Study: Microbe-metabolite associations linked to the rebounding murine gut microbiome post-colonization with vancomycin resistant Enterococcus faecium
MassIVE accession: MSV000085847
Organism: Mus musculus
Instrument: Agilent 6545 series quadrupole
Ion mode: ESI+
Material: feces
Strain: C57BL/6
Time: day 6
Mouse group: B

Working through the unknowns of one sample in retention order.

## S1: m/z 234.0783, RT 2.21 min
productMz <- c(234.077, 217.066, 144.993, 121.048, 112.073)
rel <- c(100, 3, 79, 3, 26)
label <- c("C7H17NNaO4S+ (precursor)", NA, "C3H6NaO3S+ loss of C4H11NO", NA, "C4H11NNaO+")
Annotation: C7H17NNaO4S+; most likely C7H17NO4S as [M+Na]+. No structure assigned. Likely class: Organic sulfonic acids and derivatives. Confidence 0.87.
Ranked candidates for C7H17NO4S [M+Na]+: C[N+](C)(CCO)CCCS(=O)(=O)[O-], p=32%; something else, p=68%

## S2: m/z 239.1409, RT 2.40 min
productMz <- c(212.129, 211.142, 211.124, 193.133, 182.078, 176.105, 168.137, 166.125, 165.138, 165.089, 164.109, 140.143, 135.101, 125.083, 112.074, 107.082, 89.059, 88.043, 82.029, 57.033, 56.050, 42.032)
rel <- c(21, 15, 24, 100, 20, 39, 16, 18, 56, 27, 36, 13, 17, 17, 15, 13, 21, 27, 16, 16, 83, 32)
label <- c("C11H18NO3+ loss of HCN", NA, NA, "C11H17N2O+ loss of CH2O2", NA, NA, "C10H18NO+ loss of C2HNO2", NA, "C10H17N2+ loss of C2H2O3", NA, NA, "C9H18N+ loss of C3HNO3", "C6H15O3+", NA, NA, "C3H11N2O2+", NA, NA, "C4H4NO+", "C3H5O+", "C3H6N+", NA)
Annotation: C12H19N2O3+; most likely C12H18N2O3 as [M+H]+. No structure assigned. This scan alone may not settle the call. Confidence 0.75.

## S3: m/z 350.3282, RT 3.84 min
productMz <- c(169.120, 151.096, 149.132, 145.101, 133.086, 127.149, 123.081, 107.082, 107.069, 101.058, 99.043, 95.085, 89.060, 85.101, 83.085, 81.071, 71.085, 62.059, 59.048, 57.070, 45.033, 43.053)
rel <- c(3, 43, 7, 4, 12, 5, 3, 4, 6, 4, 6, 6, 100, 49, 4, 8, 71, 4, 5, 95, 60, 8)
label <- c(NA, "C6H15O4+", "C11H17+", NA, NA, "C9H19+", NA, NA, "C4H11O3+", NA, "C5H7O2+", "C7H11+", NA, "C6H13+", "C6H11+", "C6H9+", "C5H11+", NA, "C3H7O+", "C4H9+", "C2H5O+", "C3H7+")
Annotation: [M+NH4]+ of C19H40O4; a weak lead is 2-[2-(2-tridecoxyethoxy)ethoxy]ethanol, CCCCCCCCCCCCCOCCOCCOCCO or something close to it. Likely class: Organooxygen compounds. Confidence 0.54.
Ranked candidates for C19H40O4 [M+NH4]+: 2-[2-(2-tridecoxyethoxy)ethoxy]ethanol, CCCCCCCCCCCCCOCCOCCOCCO, p=54%; 2-[2-[2-(11-methyldodecoxy)ethoxy]ethoxy]ethanol, CC(C)CCCCCCCCCCOCCOCCOCCO, p=7%; something else, p=39%

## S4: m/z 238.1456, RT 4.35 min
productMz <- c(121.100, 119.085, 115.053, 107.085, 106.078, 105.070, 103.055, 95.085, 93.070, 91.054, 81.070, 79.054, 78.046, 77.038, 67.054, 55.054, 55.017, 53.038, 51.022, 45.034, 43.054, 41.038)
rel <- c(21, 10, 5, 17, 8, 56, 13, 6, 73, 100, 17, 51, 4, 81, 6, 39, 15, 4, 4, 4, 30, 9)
label <- c("C9H13+", "C9H11+", NA, "C8H11+", NA, "C8H9+", "C8H7+", "C7H11+", "C7H9+", "C7H7+", "C6H9+", "C6H7+", NA, "C6H5+", "C5H7+", "C4H7+", "C3H3O+", NA, "C4H3+", "C2H5O+", "C3H7+", "C3H5+")
Annotation: Tentative composition C13H20NO3+. Confidence 0.53.

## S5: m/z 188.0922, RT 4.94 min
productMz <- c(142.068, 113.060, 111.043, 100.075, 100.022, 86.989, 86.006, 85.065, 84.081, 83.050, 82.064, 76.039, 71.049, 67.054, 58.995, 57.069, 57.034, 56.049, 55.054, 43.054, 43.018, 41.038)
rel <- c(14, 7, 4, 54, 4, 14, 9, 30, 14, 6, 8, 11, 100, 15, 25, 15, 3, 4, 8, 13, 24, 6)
label <- c(NA, "C6H9O2+ loss of C2H5NO2", NA, "C5H10NO+ loss of C3H4O3", NA, NA, NA, "C5H9O+", "C5H10N+", "C5H7O+", "C5H8N+", "C2H6NO2+", "C4H7O+", "C5H7+", NA, "C4H9+", NA, NA, "C4H7+", "C3H7+", "C2H3O+", "C3H5+")
Annotation: C8H14NO4+; most likely C8H13NO4 as [M+H]+. No structure assigned. This scan alone may not settle the call. Confidence 0.78.

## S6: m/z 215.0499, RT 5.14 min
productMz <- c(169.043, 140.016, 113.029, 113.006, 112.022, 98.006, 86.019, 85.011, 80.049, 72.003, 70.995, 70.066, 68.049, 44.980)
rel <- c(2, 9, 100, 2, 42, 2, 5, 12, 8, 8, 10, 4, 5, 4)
label <- c(NA, "C6H6NOS+ loss of C2H5NO2", NA, NA, "C5H6NS+", NA, NA, "C4H5S+", "C5H6N+", NA, "C3H3S+", NA, "C4H6N+", "CHS+")
Annotation: [M+H]+ of C8H10N2O3S; a weak lead is 2-[[2-(4-methyl-1,3-thiazol-5-yl)acetyl]amino]acetic acid, Cc1ncsc1CC(=O)NCC(=O)O or something close to it. Likely class: Carboxylic acids and derivatives. Confidence 0.51.
Ranked candidates for C8H10N2O3S [M+H]+: 2-[[2-(4-methyl-1,3-thiazol-5-yl)acetyl]amino]acetic acid, Cc1ncsc1CC(=O)NCC(=O)O, p=42%; something else, p=58%

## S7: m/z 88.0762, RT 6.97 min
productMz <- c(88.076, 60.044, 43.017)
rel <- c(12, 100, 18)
label <- c("C4H10NO+ (precursor)", "C2H6NO+ loss of C2H4", "C2H3O+ loss of C2H7N")
Annotation: Tentatively N-ethylacetamide, CCNC(C)=O (C4H9NO, [M+H]+). Confidence 0.62.
Ranked candidates for C4H9NO [M+H]+: N-ethylacetamide, CCNC(C)=O, p=62%; something else, p=38%

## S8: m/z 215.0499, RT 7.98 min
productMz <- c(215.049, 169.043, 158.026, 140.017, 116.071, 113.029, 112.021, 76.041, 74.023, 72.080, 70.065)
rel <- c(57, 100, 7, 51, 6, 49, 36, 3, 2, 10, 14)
label <- c("C8H11N2O3S+ (precursor)", "C7H9N2OS+ loss of CH2O2", "C6H8NO2S+ loss of C2H3NO", "C6H6NOS+ loss of C2H5NO2", "C5H10NO2+ loss of C3HNOS", NA, "C5H6NS+", NA, NA, NA, "C4H8N+")
Annotation: [M+H]+ of C8H10N2O3S; a weak lead is 2-[[2-(4-methyl-1,3-thiazol-5-yl)acetyl]amino]acetic acid, Cc1ncsc1CC(=O)NCC(=O)O or something close to it. Likely class: Carboxylic acids and derivatives. Confidence 0.51.
Ranked candidates for C8H10N2O3S [M+H]+: 2-[[2-(4-methyl-1,3-thiazol-5-yl)acetyl]amino]acetic acid, Cc1ncsc1CC(=O)NCC(=O)O, p=38%; something else, p=62%

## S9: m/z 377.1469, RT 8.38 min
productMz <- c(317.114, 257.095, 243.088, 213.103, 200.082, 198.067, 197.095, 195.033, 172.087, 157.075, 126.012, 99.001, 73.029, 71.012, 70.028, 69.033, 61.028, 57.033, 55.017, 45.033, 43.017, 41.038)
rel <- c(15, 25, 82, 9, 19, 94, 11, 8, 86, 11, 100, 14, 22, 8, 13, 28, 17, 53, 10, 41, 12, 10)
label <- c(NA, NA, "C12H11N4O2+", NA, "C11H10N3O+", "C11H8N3O+", "C14H13O+", NA, "C10H10N3+", "C10H9N2+", NA, NA, "C3H5O2+", "C3H3O2+", "C3H4NO+", "C4H5O+", "C2H5O2+", "C3H5O+", "C3H3O+", "C2H5O+", "C2H3O+", "C3H5+")
Annotation: Tentatively Riboflavin, Cc1cc2nc3c(=O)[nH]c(=O)nc-3n(CC(O)C(O)C(O)CO)c2cc1C (C17H20N4O6, [M+H]+). Likely class: Pteridines and derivatives. Confidence 0.52.
Ranked candidates for C17H20N4O6 [M+H]+: Riboflavin, Cc1cc2nc3c(=O)[nH]c(=O)nc-3n(CC(O)C(O)C(O)CO)c2cc1C, p=52%; Cc1cc2nc(-c3nnco3)c(=O)n(CC(O)C(O)C(O)CO)c2cc1C, p=9%; Cc1cccc2c1nc1c(=O)n(C)c(=O)nc-1n2CC(O)C(O)C(O)CO, p=6%; Cc1cc2nc3[nH]c(=O)n(CC(O)C(O)C(O)CO)c(=O)c3nc2cc1C, p=5%; something else, p=28%

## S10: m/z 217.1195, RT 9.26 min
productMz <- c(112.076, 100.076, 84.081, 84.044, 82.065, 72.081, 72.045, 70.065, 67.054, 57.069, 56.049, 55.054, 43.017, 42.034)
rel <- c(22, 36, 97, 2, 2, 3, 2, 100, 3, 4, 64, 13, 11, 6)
label <- c("C6H10NO+", "C5H10NO+", "C5H10N+", NA, NA, NA, NA, "C4H8N+", NA, NA, "C3H6N+", "C4H7+", "C2H3O+", "C2H4N+")
Annotation: [M+H]+ of C9H16N2O4; a weak lead is 2,5-Bis(acetylamino)pentanoic acid, CC(=O)NCCCC(NC(C)=O)C(=O)O or something close to it. Likely class: Carboxylic acids and derivatives. Confidence 0.63.
Ranked candidates for C9H16N2O4 [M+H]+: 2,5-Bis(acetylamino)pentanoic acid, CC(=O)NCCCC(NC(C)=O)C(=O)O, p=21%; 2-acetamido-6-formamidohexanoic acid, CC(=O)NC(CCCCNC=O)C(=O)O (in silico), p=5%; 6-acetamido-2-formamidohexanoic acid, CC(=O)NCCCCC(NC=O)C(=O)O, p=4%; something else, p=70%

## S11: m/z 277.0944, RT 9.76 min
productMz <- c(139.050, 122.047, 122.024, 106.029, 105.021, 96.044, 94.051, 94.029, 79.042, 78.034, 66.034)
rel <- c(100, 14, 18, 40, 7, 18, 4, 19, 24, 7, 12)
label <- c("C6H7N2O2+", "C6H6N2O+•", "C6H4NO2+", "C6H4NO+", NA, "C5H6NO+", NA, "C5H4NO+", "C5H5N+•", "C5H4N+", "C4H4N+")
Annotation: Tentative composition C12H13N4O4+. Confidence 0.87.

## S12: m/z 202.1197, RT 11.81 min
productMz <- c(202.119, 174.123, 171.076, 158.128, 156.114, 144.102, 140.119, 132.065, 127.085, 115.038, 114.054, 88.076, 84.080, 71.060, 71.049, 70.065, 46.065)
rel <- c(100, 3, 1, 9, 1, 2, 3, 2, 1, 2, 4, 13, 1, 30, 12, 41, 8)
label <- c("C8H16N3O3+ (precursor)", "C7H16N3O2+ loss of CO", NA, "C7H16N3O+ loss of CO2", NA, "C7H14NO2+ loss of CH2N2O", "C7H14N3+ loss of CH2O3", NA, NA, NA, "C5H8NO2+ loss of C3H8N2O", "C4H10NO+", NA, "C3H7N2+", "C4H7O+", "C4H8N+", "C2H8N+")
Annotation: Tentatively 2-Oxo-5-(3,3-dimethylguanidine-1-yl)pentanoic acid, CN(C)C(N)=NCCCC(=O)C(=O)O (C8H15N3O3, [M+H]+). Likely class: Carboxylic acids and derivatives. Confidence 0.60.
Ranked candidates for C8H15N3O3 [M+H]+: 2-Oxo-5-(3,3-dimethylguanidine-1-yl)pentanoic acid, CN(C)C(N)=NCCCC(=O)C(=O)O, p=60%; 5-(3,3'-dimethylguanidino)-2-oxopentanoate, CN=C(NC)NCCCC(=O)C(=O)O, p=33%; something else, p=7%

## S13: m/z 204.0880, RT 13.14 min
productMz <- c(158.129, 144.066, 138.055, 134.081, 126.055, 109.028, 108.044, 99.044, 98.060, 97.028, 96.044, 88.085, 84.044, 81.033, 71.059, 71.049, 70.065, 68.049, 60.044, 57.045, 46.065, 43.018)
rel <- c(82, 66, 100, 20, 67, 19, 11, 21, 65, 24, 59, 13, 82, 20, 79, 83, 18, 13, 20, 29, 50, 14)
label <- c(NA, "C6H10NO3+ loss of C2H4O2", "C7H8NO2+ loss of CH6O3", "C5H12NO3+ loss of C3H2O2", "C6H8NO2+ loss of C2H6O3", "C6H5O2+ loss of C2H9NO3", "C6H6NO+ loss of C2H8O4", "C5H7O2+", "C5H8NO+", "C5H5O2+", "C5H6NO+", NA, "C4H6NO+", "C5H5O+", NA, "C4H7O+", "C4H8N+", "C4H6N+", "C2H6NO+", NA, "C2H8N+", "C2H3O+")
Annotation: [M+H-H2O]+ of C8H15NO6; probably N-acetylglucosamine, CC(=O)NC1C(O)OC(CO)C(O)C1O or a near isomer. Confidence 0.83.
Ranked candidates: N-acetylglucosamine, CC(=O)NC1C(O)OC(CO)C(O)C1O as [M+H-H2O]+, p=48%; N-Acetyl-D-Mannosamine, CC(=O)NC(C=O)C(O)C(O)C(O)CO as [M+H-H2O]+, p=17%; CC(=O)NC1C2OCC(O2)C(O)C1O as [M+H]+, p=6%; CC(=O)NC1C(O)C(O)OC(CO)C1O as [M+H-H2O]+, p=6%; something else, p=23%

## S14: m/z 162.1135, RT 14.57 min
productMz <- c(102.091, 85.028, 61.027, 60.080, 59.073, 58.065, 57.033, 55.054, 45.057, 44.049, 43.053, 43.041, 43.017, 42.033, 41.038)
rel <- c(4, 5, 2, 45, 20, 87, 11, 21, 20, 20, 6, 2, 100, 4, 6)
label <- c("C5H12NO+ loss of C2H4O2", "C4H5O2+ loss of C3H11NO", NA, "C3H10N+", NA, "C3H8N+", "C3H5O+", "C4H7+", NA, "C2H6N+", "C3H7+", NA, "C2H3O+", "C2H4N+", "C3H5+")
Annotation: The ion is C7H16NO3+. Likely class: Organonitrogen compounds. This scan alone may not settle the call. Confidence 0.98.

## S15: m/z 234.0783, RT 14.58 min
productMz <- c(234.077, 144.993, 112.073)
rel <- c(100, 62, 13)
label <- c("C7H17NNaO4S+ (precursor)", "C3H6NaO3S+ loss of C4H11NO", "C4H11NNaO+")
Annotation: C7H17NNaO4S+; most likely C7H17NO4S as [M+Na]+. No structure assigned. Likely class: Organic sulfonic acids and derivatives. Confidence 0.99.
Ranked candidates for C7H17NO4S [M+Na]+: C[N+](C)(CCO)CCCS(=O)(=O)[O-], p=54%; something else, p=46%

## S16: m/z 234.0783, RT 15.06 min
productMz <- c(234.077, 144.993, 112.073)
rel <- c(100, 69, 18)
label <- c("C7H17NNaO4S+ (precursor)", "C3H6NaO3S+ loss of C4H11NO", "C4H11NNaO+")
Annotation: C7H17NNaO4S+; most likely C7H17NO4S as [M+Na]+. No structure assigned. Likely class: Organic sulfonic acids and derivatives. Confidence 0.99.
Ranked candidates for C7H17NO4S [M+Na]+: C[N+](C)(CCO)CCCS(=O)(=O)[O-], p=54%; something else, p=46%

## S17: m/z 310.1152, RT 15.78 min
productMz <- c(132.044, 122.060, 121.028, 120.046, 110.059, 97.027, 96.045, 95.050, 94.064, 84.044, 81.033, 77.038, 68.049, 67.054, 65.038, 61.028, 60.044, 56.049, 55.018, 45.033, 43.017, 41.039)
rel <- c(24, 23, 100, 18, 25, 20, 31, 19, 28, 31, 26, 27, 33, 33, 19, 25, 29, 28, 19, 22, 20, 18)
label <- c("C8H6NO+", "C7H8NO+", "C7H5O2+", NA, "C6H8NO+", "C5H5O2+", "C5H6NO+", "C6H7O+", "C6H8N+", "C4H6NO+", "C5H5O+", "C6H5+", "C4H6N+", "C5H7+", "C5H5+", "C2H5O2+", "C2H6NO+", "C3H6N+", "C3H3O+", "C2H5O+", "C2H3O+", "C3H5+")
Annotation: [M+H]+ of C11H19NO9; probably N-acetylneuraminate, CC(=O)NC1C(O)CC(O)(C(=O)O)OC1C(O)C(O)CO or a near isomer. Likely class: Organooxygen compounds. Confidence 0.79.
Ranked candidates for C11H19NO9 [M+H]+: N-acetylneuraminate, CC(=O)NC1C(O)CC(O)(C(=O)O)OC1C(O)C(O)CO, p=19%; Aceneuramic acid, CC(=O)NC(C(O)CC(=O)C(=O)O)C(O)C(O)C(O)CO, p=14%; CC(=O)NC1C(O)CC2(OC1C(O)C(O)CO)OC2(O)O, p=11%; CC(=O)NC(C(O)C(O)CO)C1OC(O)(C(=O)O)CC1O, p=5%; CC(=O)NC1C(O)CC(O)(OC=O)OC1C(O)C(O)CO, p=5%; something else, p=46%

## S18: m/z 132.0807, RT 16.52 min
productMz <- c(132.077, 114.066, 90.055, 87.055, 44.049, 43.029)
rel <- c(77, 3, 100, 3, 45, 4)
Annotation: No confident match or formula.

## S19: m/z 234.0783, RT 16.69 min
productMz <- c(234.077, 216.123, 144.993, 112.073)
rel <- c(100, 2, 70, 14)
label <- c("C7H17NNaO4S+ (precursor)", NA, "C3H6NaO3S+ loss of C4H11NO", "C4H11NNaO+")
Annotation: Tentative composition C7H17NNaO4S+. Likely class: Organic sulfonic acids and derivatives. Confidence 0.68.
Ranked candidates for C7H17NO4S [M+Na]+: C[N+](C)(CCO)CCCS(=O)(=O)[O-], p=49%; something else, p=51%

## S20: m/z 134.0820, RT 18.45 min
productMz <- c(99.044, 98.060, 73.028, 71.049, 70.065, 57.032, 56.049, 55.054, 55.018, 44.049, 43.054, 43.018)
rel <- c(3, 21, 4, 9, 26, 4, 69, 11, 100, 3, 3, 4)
label <- c(NA, "C5H8NO+ loss of 2 H2O", NA, "C4H7O+ loss of CH5NO2", "C4H8N+ loss of CH2O2 + H2O", NA, "C3H6N+ loss of C2H6O3", "C4H7+ loss of CH5NO3", "C3H3O+ loss of C2H9NO2", NA, NA, NA)
Annotation: Tentatively 5-amino-4-hydroxypentanoic acid, NCC(O)CCC(=O)O (C5H11NO3, [M+H]+). Likely class: Carboxylic acids and derivatives. Confidence 0.52.
Ranked candidates for C5H11NO3 [M+H]+: 5-amino-4-hydroxypentanoic acid, NCC(O)CCC(=O)O, p=52%; 5-amino-5-hydroxypentanoic acid, NC(O)CCCC(=O)O, p=21%; 4-amino-4-hydroxy-3-methylbutanoic acid, CC(CC(=O)O)C(N)O, p=4%; something else, p=23%

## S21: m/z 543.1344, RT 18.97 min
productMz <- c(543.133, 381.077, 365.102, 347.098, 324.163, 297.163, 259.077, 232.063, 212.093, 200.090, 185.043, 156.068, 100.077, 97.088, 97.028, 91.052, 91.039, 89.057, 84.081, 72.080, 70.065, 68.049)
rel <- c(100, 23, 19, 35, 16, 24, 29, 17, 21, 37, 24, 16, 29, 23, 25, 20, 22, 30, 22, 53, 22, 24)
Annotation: Neutral losses: C6H10O5 to 381.077. Small ions: 91.039 C3H7O3+, 70.065 C4H8N+.

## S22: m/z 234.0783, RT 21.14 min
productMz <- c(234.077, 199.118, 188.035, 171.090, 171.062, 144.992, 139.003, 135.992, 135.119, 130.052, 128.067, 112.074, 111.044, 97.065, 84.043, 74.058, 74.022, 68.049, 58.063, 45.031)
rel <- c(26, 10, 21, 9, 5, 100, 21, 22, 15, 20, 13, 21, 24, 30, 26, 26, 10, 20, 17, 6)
label <- c("C7H17NNaO4S+ (precursor)", NA, "C5H11NNaO3S+ loss of C2H6O", NA, "C6H12NaO4+ loss of CH5NS", "C3H6NaO3S+ loss of C4H11NO", NA, NA, NA, NA, NA, "C4H11NNaO+", "C6H7O2+", "C6H9O+", "C4H6NO+", NA, NA, "C4H6N+", NA, NA)
Annotation: C7H17NNaO4S+; most likely C7H17NO4S as [M+Na]+. No structure assigned. Likely class: Organic sulfonic acids and derivatives. This scan alone may not settle the call. Confidence 0.92.
Ranked candidates for C7H17NO4S [M+Na]+: C[N+](C)(CCO)CCCS(=O)(=O)[O-], p=48%; something else, p=52%
